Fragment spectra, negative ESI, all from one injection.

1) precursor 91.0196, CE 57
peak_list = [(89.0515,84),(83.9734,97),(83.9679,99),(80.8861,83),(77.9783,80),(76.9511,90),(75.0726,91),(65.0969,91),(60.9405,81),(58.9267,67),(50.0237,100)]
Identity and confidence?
Likely inorganic or metal-containing ion. Estimated probability 0.65. The spectrum may be mixed. Elutes at 589 s.

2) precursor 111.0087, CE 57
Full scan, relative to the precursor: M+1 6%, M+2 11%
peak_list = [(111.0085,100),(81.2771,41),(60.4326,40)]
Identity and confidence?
Ion formula C5H3O3-; adduct and structure open. This scan alone may not settle the call. Elutes at 590 s.

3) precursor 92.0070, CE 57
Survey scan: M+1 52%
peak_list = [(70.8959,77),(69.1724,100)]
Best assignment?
Best ion formula, uncertain: C2H3O4-. What was isolated is the M+1 isotope of that ion. Elutes at 590 s.

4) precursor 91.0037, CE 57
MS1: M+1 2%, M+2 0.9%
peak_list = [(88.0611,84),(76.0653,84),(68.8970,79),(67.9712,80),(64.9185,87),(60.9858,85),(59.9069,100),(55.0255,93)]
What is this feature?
Best ion formula, uncertain: C2H3O4-. Much of the strong signal is not assigned to this ion. Elutes at 591 s.

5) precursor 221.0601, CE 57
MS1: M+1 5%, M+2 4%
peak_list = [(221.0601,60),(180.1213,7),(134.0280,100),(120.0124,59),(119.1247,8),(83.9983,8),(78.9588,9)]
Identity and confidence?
[M-H]- of C7H14N2O4S; probably Cystathionine, NC(CCSCC(N)C(=O)O)C(=O)O or a near isomer. Likely class: Carboxylic acids and derivatives. Estimated probability 0.82. Elutes at 591 s.
Peak assignments: 120.0124: C3H6NO2S-; 134.0280: C4H8NO2S-; 221.0601: precursor
Ranked candidates for C7H14N2O4S [M-H]-: Cystathionine, NC(CCSCC(N)C(=O)O)C(=O)O, p=29%; other, p=71%

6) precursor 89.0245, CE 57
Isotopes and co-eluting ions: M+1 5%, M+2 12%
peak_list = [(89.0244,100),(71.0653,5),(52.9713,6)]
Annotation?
Ion formula C3H5O3-; adduct and structure open. This scan alone may not settle the call. Elutes at 591 s.

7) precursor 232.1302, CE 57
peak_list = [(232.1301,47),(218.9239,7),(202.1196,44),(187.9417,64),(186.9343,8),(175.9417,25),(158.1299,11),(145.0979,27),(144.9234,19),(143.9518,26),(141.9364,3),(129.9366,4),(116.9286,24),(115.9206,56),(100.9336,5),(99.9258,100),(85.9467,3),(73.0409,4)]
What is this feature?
Ion formula C9H18N3O4-; adduct and structure open. Much of the strong signal is not assigned to this ion. The spectrum may be mixed. Elutes at 592 s.

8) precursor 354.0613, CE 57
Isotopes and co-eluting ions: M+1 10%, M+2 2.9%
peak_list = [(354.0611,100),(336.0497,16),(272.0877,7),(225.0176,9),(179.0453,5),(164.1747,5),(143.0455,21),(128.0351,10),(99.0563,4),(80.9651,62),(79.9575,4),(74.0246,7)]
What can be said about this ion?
Tentatively Glutathionesulfonic acid, NC(CCC(=O)NC(CS(=O)(=O)O)C(=O)NCC(=O)O)C(=O)O or a related isomer (C10H17N3O9S, [M-H]-). Likely class: Carboxylic acids and derivatives. Estimated probability 0.65. Elutes at 593 s.
Peak assignments: 74.0246: C2H4NO2-; 80.9651: HO3S-; 99.0563: C4H7N2O-; 128.0351: C5H6NO3-; 143.0455: C5H7N2O3-; 179.0453: C8H7N2O3-; 225.0176: C5H9N2O6S-; 336.0497: C10H14N3O8S-; 354.0611: precursor
Ranked candidates for C10H17N3O9S [M-H]-: Glutathionesulfonic acid, NC(CCC(=O)NC(CS(=O)(=O)O)C(=O)NCC(=O)O)C(=O)O, p=65%; NC(CCC(=O)NC(COOOS)C(=O)NCC(=O)O)C(=O)O, p=4%; other, p=31%

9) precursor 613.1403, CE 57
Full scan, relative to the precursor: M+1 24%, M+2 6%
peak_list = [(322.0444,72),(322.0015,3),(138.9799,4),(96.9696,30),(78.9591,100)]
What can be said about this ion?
[M-H]- of C20H31N4O16P, probably CMP-N-acetyl-beta-neuraminate, CC(=O)NC1C(O)CC(OP(=O)(O)OCC2OC(n3ccc(N)nc3=O)C(O)C2O)(C(=O)O)OC1C(O)C(O)CO. Likely class: Pyrimidine nucleotides. Estimated probability 0.76. Elutes at 593 s.
Peak assignments: 78.9591: O3P- metaphosphate; 96.9696: H2O4P- dihydrogen phosphate; 322.0444: C9H13N3O8P-
Ranked candidates for C20H31N4O16P [M-H]-: CMP-N-acetyl-beta-neuraminate, CC(=O)NC1C(O)CC(OP(=O)(O)OCC2OC(n3ccc(N)nc3=O)C(O)C2O)(C(=O)O)OC1C(O)C(O)CO, p=76%; other, p=24%

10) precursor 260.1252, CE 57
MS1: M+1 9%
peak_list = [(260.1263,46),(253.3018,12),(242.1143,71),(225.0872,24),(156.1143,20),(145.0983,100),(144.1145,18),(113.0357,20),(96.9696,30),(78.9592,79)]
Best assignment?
[M-H]- of C10H19N3O5; probably Alpha-Aspartyl-lysine, NCCCCC(NC(=O)C(N)CC(=O)O)C(=O)O or a near isomer. Likely class: Carboxylic acids and derivatives. Estimated probability 0.81. Elutes at 594 s.
Peak assignments: 113.0357: C4H5N2O2-; 144.1145: C6H14N3O-; 145.0983: C6H13N2O2-; 156.1143: C7H14N3O-; 225.0872: C10H13N2O4-; 242.1143: C10H16N3O4-; 260.1263: precursor
Ranked candidates for C10H19N3O5 [M-H]-: Alpha-Aspartyl-lysine, NCCCCC(NC(=O)C(N)CC(=O)O)C(=O)O, p=81%; other, p=19%

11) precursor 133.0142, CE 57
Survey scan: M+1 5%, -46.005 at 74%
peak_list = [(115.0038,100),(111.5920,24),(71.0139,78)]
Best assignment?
Ion formula C4H5O5-; adduct and structure open. Estimated probability 1.00. Elutes at 594 s.
Peak assignments: 71.0139: C3H3O2-; 115.0038: C4H3O4-

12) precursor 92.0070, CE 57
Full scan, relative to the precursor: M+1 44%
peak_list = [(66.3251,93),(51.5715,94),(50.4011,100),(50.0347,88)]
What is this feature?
Best ion formula, uncertain: C2H3O4-. What was isolated is the M+1 isotope of that ion. Elutes at 594 s.

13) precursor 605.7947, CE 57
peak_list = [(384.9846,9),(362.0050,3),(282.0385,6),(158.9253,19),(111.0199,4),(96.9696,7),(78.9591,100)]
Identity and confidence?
Likely inorganic or metal-containing ion. Estimated probability 0.80. The spectrum may be mixed. Elutes at 595 s.

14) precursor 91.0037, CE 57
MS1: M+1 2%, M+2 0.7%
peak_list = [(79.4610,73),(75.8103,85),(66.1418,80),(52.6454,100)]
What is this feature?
Best ion formula, uncertain: C2H3O4-. This scan alone may not settle the call. Much of the strong signal is not assigned to this ion. Elutes at 595 s.

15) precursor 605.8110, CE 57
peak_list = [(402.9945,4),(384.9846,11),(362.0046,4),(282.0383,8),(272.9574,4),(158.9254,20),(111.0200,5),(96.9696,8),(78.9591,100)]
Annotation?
Likely inorganic or metal-containing ion. Estimated probability 0.80. The spectrum may be mixed. Elutes at 595 s.

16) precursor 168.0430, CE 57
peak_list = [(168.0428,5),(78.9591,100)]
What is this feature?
C4H11NO4P-; most likely C4H12NO4P as [M-H]-. No structure assigned. This scan alone may not settle the call. Estimated probability 0.87. Elutes at 596 s.
Peak assignments: 78.9591: O3P-; 168.0428: precursor
Ranked candidates for C4H12NO4P [M-H]-: Demanyl phosphate, CN(C)CCOP(=O)(O)O, p=31%; (2-amino-2-methylpropyl) dihydrogen phosphate, CC(C)(N)COP(=O)(O)O, p=5%; other, p=64%

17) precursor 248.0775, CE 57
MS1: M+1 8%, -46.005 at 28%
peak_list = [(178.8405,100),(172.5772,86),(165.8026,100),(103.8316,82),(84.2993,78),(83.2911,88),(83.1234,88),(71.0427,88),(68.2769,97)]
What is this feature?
Best ion formula, uncertain: C9H14NO7-. Much of the strong signal is not assigned to this ion. Elutes at 596 s.

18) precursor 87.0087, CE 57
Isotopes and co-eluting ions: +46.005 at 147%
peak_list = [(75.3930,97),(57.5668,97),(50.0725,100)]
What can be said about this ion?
Best ion formula, uncertain: C3H3O3-. Another ion of the same compound would help confirm this. Much of the strong signal is not assigned to this ion. Elutes at 596 s.

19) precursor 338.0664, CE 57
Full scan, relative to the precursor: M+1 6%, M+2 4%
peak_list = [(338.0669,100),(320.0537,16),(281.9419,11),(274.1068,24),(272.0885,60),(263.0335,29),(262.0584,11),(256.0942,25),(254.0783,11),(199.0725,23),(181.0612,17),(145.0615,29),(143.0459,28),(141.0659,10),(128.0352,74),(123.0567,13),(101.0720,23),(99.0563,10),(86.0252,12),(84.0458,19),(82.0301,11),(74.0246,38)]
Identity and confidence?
[M-H]- of C10H17N3O8S; probably NC(CCC(=O)NC(CS(=O)O)C(=O)NCC(=O)O)C(=O)O or a near isomer. Likely class: Carboxylic acids and derivatives. Estimated probability 0.74. Elutes at 597 s.
Peak assignments: 74.0246: C2H4NO2-; 82.0301: C4H4NO-; 84.0458: C4H6NO-; 86.0252: C3H4NO2-; 99.0563: C4H7N2O-; 101.0720: C4H9N2O-; 123.0567: C6H7N2O-; 128.0352: C5H6NO3-; 141.0659: C6H9N2O2-; 143.0459: C5H7N2O3-; 145.0615: C5H9N2O3-; 181.0612: C8H9N2O3-; 199.0725: C8H11N2O4-; 254.0783: C10H12N3O5-; 256.0942: C10H14N3O5-; 263.0335: C8H11N2O6S-; 272.0885: C10H14N3O6-; 338.0669: precursor
Ranked candidates for C10H17N3O8S [M-H]-: NC(CCC(=O)NC(CS(=O)O)C(=O)NCC(=O)O)C(=O)O, p=74%; other, p=26%

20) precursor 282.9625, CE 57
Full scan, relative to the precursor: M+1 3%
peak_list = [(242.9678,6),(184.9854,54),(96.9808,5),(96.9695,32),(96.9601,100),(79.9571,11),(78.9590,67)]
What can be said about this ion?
Likely inorganic or metal-containing ion. Estimated probability 0.80. Elutes at 597 s.

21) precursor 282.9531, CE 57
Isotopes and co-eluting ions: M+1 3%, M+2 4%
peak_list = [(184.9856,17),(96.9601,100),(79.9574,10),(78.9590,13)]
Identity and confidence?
Likely inorganic or metal-containing ion. Estimated probability 0.80. Elutes at 598 s.

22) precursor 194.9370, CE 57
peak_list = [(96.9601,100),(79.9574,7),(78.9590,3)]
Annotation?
Likely inorganic or metal-containing ion. This scan alone may not settle the call. Estimated probability 0.78. The spectrum may be mixed. Elutes at 598 s.

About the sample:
Species: Homo sapiens
Acquired on: Thermo Q Exactive HF hybrid Orbitrap
Material: A549 cells
Treatment: mock infection (DMEM only)
Time: 4 days
Strain: A549
Run details: genotype: Human
Data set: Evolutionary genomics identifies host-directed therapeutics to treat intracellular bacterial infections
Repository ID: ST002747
